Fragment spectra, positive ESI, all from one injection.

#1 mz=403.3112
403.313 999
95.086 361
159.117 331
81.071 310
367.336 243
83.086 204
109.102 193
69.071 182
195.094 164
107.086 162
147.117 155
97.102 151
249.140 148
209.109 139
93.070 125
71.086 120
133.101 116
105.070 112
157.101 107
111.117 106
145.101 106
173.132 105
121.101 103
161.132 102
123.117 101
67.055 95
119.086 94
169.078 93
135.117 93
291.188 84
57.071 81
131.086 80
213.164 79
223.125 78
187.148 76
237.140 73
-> Precursor loses HCl to 367.336. By mass alone: 161.132 C12H17+, 159.117 C12H15+, 147.117 C11H15+, 145.101 C11H13+, 135.117 C10H15+, 133.101 C10H13+, 131.086 C10H11+, 123.117 C9H15+, 121.101 C9H13+, 119.086 C9H11+, 111.117 C8H15+, 109.102 C8H13+, 107.086 C8H11+, 105.070 C8H9+, 97.102 C7H13+, 95.086 C7H11+, 93.070 C7H9+, 83.086 C6H11+, 81.071 C6H9+, 71.086 C5H11+, 69.071 C5H9+, 67.055 C5H7+, 57.071 C4H9+. Formula candidates: C28H39N2+ (89% of fragment height); C27H44Cl+ (100% of fragment height). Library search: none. Retention time: 11.3 min.

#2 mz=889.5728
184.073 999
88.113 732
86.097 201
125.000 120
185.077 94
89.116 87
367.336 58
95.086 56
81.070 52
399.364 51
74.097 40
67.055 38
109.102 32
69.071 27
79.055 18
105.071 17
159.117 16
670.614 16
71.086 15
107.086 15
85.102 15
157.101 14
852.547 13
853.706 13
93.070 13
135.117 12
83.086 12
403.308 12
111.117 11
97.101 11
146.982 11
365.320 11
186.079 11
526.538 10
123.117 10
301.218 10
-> By mass alone: 95.086 C7H11+, 88.113 C5H14N+, 86.097 C5H12N+, 81.070 C6H9+. No confident formula. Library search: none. Retention time: 11.5 min.

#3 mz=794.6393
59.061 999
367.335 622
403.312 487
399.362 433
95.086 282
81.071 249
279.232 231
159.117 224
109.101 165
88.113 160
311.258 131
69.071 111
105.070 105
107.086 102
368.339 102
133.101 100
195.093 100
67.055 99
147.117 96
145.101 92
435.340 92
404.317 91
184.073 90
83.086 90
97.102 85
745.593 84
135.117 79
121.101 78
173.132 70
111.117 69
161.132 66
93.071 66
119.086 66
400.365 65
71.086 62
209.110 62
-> By mass alone: 161.132 C12H17+, 159.117 C12H15+, 147.117 C11H15+, 145.101 C11H13+, 135.117 C10H15+, 133.101 C10H13+, 121.101 C9H13+, 119.086 C9H11+, 111.117 C8H15+, 109.101 C8H13+, 107.086 C8H11+, 105.070 C8H9+, 97.102 C7H13+, 95.086 C7H11+, 93.071 C7H9+, 88.113 C5H14N+, 83.086 C6H11+, 81.071 C6H9+, 71.086 C5H11+, 69.071 C5H9+, 67.055 C5H7+, 59.061 C2H7N2+. No confident formula. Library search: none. Retention time: 11.9 min.

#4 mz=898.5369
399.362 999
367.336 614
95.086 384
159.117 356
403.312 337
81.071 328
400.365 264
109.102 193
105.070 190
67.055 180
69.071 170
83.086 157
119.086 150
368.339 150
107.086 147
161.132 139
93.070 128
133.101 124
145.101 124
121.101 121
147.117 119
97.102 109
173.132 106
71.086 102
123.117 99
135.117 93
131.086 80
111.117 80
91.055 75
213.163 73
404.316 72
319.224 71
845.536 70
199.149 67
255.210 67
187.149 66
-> By mass alone: 161.132 C12H17+, 159.117 C12H15+, 147.117 C11H15+, 145.101 C11H13+, 135.117 C10H15+, 133.101 C10H13+, 131.086 C10H11+, 123.117 C9H15+, 121.101 C9H13+, 119.086 C9H11+, 111.117 C8H15+, 109.102 C8H13+, 107.086 C8H11+, 105.070 C8H9+, 97.102 C7H13+, 95.086 C7H11+, 93.070 C7H9+, 91.055 C7H7+, 83.086 C6H11+, 81.071 C6H9+, 71.086 C5H11+, 69.071 C5H9+, 67.055 C5H7+. No confident formula. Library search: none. Retention time: 12.3 min.

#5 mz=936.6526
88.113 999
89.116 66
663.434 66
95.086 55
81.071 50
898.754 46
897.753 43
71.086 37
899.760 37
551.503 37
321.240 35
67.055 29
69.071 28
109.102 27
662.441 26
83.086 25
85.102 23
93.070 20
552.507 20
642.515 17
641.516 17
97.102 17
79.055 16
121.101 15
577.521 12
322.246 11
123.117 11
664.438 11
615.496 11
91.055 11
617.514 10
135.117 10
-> Best ion formula, uncertain: C49H95NO13P+. Estimated probability 0.65. Retention time: 12.3 min.
Peak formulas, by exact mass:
81.071 C6H9+
95.086 C7H11+

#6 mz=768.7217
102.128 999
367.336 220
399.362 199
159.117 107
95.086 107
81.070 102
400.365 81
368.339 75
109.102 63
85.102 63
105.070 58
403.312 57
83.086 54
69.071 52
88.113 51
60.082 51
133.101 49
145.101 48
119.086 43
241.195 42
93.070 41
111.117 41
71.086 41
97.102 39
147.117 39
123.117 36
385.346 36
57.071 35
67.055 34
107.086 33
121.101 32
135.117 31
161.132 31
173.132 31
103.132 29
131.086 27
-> Best ion formula, uncertain: C51H94NO3+. Estimated probability 0.52. Retention time: 12.5 min.
Peak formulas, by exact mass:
69.071 C5H9+
71.086 C5H11+
81.070 C6H9+
83.086 C6H11+
85.102 C6H13+
93.070 C7H9+
95.086 C7H11+
105.070 C8H9+
109.102 C8H13+
111.117 C8H15+
119.086 C9H11+
133.101 C10H13+
145.101 C11H13+
159.117 C12H15+
241.195 C18H25+
367.336 C27H43+
399.362 C28H47O+

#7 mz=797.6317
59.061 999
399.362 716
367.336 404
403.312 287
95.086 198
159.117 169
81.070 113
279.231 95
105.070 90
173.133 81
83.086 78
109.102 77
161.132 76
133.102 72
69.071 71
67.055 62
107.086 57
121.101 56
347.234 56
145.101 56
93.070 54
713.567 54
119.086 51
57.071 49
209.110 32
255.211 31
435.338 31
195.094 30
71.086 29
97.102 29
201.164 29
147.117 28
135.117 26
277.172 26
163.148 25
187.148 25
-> By mass alone: 173.133 C13H17+, 161.132 C12H17+, 159.117 C12H15+, 145.101 C11H13+, 133.102 C10H13+, 121.101 C9H13+, 119.086 C9H11+, 109.102 C8H13+, 107.086 C8H11+, 105.070 C8H9+, 95.086 C7H11+, 93.070 C7H9+, 83.086 C6H11+, 81.070 C6H9+, 69.071 C5H9+, 67.055 C5H7+, 59.061 C2H7N2+. No confident formula. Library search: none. Retention time: 12.5 min.

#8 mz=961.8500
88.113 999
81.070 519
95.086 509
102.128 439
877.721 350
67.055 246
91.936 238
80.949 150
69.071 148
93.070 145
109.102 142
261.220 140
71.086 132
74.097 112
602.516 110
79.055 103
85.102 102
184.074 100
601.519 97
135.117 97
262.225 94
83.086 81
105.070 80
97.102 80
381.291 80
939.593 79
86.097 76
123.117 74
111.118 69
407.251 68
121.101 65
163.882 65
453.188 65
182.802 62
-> By mass alone: 135.117 C10H15+, 123.117 C9H15+, 121.101 C9H13+, 111.118 C8H15+, 109.102 C8H13+, 105.070 C8H9+, 102.128 C6H16N+, 97.102 C7H13+, 95.086 C7H11+, 93.070 C7H9+, 88.113 C5H14N+, 86.097 C5H12N+, 85.102 C6H13+, 83.086 C6H11+, 81.070 C6H9+, 79.055 C6H7+, 74.097 C4H12N+, 71.086 C5H11+, 69.071 C5H9+, 67.055 C5H7+. No confident formula. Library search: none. Retention time: 12.8 min.

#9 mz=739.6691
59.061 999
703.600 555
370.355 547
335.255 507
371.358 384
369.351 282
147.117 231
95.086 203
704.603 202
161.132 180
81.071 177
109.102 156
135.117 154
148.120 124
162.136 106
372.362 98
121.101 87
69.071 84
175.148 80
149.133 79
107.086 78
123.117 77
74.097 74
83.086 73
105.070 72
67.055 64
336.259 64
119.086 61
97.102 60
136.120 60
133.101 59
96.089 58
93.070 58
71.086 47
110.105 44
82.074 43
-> By mass alone: 161.132 C12H17+, 149.133 C11H17+, 147.117 C11H15+, 135.117 C10H15+, 133.101 C10H13+, 123.117 C9H15+, 121.101 C9H13+, 119.086 C9H11+, 109.102 C8H13+, 107.086 C8H11+, 105.070 C8H9+, 97.102 C7H13+, 95.086 C7H11+, 93.070 C7H9+, 83.086 C6H11+, 81.071 C6H9+, 74.097 C4H12N+, 69.071 C5H9+, 67.055 C5H7+, 59.061 C2H7N2+. No confident formula. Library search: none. Retention time: 12.8 min.

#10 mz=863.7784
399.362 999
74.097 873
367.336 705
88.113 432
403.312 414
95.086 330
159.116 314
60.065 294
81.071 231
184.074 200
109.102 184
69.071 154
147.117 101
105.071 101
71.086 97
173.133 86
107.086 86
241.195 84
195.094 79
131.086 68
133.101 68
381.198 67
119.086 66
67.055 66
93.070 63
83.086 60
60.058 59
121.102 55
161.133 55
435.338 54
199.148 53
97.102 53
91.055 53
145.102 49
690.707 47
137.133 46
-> Best ion formula, uncertain: C53H103N2O6+. Another ion of the same compound would help confirm this. Estimated probability 0.61. Retention time: 13.0 min.
Peak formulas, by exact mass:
67.055 C5H7+
69.071 C5H9+
71.086 C5H11+
74.097 C4H12N+
81.071 C6H9+
83.086 C6H11+
88.113 C5H14N+
91.055 C7H7+
93.070 C7H9+
95.086 C7H11+
97.102 C7H13+
105.071 C8H9+
107.086 C8H11+
109.102 C8H13+
119.086 C9H11+
121.102 C9H13+
131.086 C10H11+
133.101 C10H13+
137.133 C10H17+
145.102 C11H13+
147.117 C11H15+
159.116 C12H15+
161.133 C12H17+
173.133 C13H17+
199.148 C15H19+
241.195 C18H25+
367.336 C27H43+
403.312 C28H39N2+
435.338 C29H43N2O+

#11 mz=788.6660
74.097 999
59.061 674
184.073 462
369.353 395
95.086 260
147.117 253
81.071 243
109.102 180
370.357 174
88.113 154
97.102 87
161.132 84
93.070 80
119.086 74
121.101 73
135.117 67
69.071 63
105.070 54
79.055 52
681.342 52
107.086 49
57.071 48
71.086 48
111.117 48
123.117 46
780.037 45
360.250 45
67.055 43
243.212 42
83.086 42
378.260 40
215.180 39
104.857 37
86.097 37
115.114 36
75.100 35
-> By mass alone: 161.132 C12H17+, 147.117 C11H15+, 135.117 C10H15+, 121.101 C9H13+, 119.086 C9H11+, 109.102 C8H13+, 105.070 C8H9+, 97.102 C7H13+, 95.086 C7H11+, 93.070 C7H9+, 88.113 C5H14N+, 81.071 C6H9+, 79.055 C6H7+, 74.097 C4H12N+, 69.071 C5H9+, 59.061 C2H7N2+. No confident formula. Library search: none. Retention time: 13.0 min.

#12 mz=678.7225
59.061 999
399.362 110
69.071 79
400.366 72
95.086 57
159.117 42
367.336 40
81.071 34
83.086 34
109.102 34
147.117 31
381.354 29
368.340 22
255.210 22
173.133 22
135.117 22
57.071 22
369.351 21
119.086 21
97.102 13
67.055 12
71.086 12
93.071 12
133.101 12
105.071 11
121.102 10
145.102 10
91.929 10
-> By mass alone: 95.086 C7H11+, 69.071 C5H9+, 59.061 C2H7N2+. No confident formula. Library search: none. Retention time: 13.1 min.

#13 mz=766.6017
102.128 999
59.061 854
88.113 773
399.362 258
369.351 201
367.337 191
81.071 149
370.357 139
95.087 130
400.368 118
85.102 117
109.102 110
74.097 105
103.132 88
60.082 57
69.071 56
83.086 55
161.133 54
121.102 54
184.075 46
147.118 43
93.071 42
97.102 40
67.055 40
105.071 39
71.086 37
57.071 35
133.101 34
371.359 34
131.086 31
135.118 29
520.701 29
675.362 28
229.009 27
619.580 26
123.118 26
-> By mass alone: 161.133 C12H17+, 121.102 C9H13+, 109.102 C8H13+, 102.128 C6H16N+, 95.087 C7H11+, 88.113 C5H14N+, 85.102 C6H13+, 83.086 C6H11+, 81.071 C6H9+, 74.097 C4H12N+, 69.071 C5H9+, 60.082 C3H10N+, 59.061 C2H7N2+. No confident formula. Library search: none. Retention time: 13.1 min.

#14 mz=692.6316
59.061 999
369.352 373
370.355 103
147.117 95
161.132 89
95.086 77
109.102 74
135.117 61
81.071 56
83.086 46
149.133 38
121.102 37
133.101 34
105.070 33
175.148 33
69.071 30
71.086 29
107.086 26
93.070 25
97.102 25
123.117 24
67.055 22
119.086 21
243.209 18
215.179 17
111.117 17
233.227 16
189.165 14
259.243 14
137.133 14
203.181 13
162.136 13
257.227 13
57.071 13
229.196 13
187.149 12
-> Composition C47H82NO2+; not identified further. Some main peaks are unassigned, so the spectrum may be mixed. Retention time: 13.3 min.

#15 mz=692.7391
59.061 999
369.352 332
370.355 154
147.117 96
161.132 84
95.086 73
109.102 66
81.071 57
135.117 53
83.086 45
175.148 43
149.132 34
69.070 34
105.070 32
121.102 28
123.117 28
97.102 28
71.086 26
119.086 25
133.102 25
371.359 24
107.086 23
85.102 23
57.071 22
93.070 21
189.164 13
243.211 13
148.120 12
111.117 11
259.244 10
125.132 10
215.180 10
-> By mass alone: 161.132 C12H17+, 147.117 C11H15+, 135.117 C10H15+, 109.102 C8H13+, 95.086 C7H11+, 81.071 C6H9+, 59.061 C2H7N2+. Formula candidates: C45H94N3O+ (93% of fragment height). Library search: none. Retention time: 13.3 min.

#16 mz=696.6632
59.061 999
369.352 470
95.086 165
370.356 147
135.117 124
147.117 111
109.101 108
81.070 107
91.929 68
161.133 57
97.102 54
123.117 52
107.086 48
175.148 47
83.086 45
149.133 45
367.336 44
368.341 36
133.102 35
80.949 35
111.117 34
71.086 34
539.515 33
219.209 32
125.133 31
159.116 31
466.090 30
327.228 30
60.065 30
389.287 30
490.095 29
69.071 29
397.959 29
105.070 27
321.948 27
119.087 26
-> Composition C47H86NO2+; not identified further. Retention time: 13.6 min.

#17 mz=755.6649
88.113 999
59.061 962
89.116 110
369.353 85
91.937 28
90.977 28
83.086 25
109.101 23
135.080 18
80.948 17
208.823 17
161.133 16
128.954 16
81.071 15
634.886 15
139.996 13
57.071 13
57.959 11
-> By mass alone: 88.113 C5H14N+, 59.061 C2H7N2+. Formula candidates: C48H87N2O4+ (69% of fragment height). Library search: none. Retention time: 14.5 min.

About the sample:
Sample origin: Homo sapiens
Extract: chloroform/methanol (2:1)
Material: plasma
Data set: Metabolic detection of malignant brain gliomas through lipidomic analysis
